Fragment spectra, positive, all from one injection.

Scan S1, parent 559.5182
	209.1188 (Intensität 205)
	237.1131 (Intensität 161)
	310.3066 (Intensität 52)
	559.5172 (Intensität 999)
Ion formula probably C34H68N2NaO2+. This ion alone may not settle the call. Retention 11.2 min.

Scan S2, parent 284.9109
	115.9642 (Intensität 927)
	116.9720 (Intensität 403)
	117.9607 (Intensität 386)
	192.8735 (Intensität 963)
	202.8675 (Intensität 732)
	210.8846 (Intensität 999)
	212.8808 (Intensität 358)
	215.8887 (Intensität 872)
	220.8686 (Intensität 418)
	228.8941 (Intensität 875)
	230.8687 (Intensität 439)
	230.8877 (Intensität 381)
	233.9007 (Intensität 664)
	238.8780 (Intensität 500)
Reads as inorganic or metal-containing ion. Estimated probability 0.80. Retention 11.3 min.

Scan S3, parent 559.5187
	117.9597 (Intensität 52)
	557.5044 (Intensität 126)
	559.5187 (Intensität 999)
Ion formula probably C34H68N2NaO2+. This ion alone may not settle the call. Retention 11.3 min.

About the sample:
Instrument: maXis
Sample: method: C18 positive ESI maXis; run type: blank
Title: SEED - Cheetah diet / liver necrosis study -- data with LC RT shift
